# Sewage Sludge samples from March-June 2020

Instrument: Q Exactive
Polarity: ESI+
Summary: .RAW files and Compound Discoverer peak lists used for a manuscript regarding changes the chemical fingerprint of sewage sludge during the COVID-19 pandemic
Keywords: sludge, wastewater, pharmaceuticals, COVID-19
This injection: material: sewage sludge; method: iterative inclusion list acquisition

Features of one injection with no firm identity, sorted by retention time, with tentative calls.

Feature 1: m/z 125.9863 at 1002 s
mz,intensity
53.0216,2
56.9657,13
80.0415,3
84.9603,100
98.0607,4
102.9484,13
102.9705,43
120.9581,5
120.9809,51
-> Likely inorganic or metal-containing ion. (p = 0.80)

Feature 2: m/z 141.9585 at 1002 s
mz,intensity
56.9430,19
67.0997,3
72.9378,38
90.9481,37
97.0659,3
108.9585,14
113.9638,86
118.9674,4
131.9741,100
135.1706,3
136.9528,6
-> Likely inorganic or metal-containing ion. (p = 0.80)

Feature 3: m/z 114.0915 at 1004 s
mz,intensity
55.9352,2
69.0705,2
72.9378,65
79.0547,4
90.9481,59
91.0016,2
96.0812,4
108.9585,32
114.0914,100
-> Ion formula probably C6H12NO+. Some main peaks are unassigned, so the spectrum may be mixed.

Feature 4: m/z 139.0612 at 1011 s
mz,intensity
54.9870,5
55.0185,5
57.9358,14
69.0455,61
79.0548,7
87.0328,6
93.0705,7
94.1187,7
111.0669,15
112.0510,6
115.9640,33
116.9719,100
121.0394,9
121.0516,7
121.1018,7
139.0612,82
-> Mass differences fit CO to 111.0669. By mass alone: 121.0516 C5H5N4+, 112.0510 C4H6N3O+, 111.0669 C4H7N4+.

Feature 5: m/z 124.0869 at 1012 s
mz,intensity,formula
54.0347,3,C3H4N+ loss of C3H6N2
55.9352,5,
71.0611,4,C3H7N2+ loss of C3H3N
72.9378,3,
83.0609,5,C4H7N2+ loss of C2H3N
96.0446,2,
124.0869,100,C6H10N3+ (precursor)
-> Ion formula probably C6H10N3+. This scan alone may not settle the call. (p = 0.77)

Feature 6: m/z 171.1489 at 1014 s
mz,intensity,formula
55.0551,14,C4H7+
69.0705,19,C5H9+
72.0451,55,C3H6NO+ loss of C6H13N
75.9369,5,
83.0859,19,C6H11+ loss of C3H8N2O
89.0714,80,C3H9N2O+ loss of C6H10
92.0113,8,
137.1754,7,
148.0640,7,
161.0830,9,
171.1489,100,C9H19N2O+ (precursor)
-> C9H19N2O+; most likely C9H18N2O as [M+H]+. No structure assigned. (p = 0.87).
Ranked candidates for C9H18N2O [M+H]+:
  27% 3-Cyclohexyl-1,1-dimethylurea, CN(C)C(=O)NC1CCCCC1
  73% not listed

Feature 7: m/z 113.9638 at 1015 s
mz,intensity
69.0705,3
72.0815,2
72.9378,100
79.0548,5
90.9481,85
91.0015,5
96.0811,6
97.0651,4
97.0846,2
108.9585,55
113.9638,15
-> Reads as iron adduct ion (FeC2H4NO+). (p = 0.97)

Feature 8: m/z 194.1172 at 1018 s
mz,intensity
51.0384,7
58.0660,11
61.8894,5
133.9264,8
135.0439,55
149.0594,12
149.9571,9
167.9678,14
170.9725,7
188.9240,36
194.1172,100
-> Composition C11H16NO2+; not identified further.
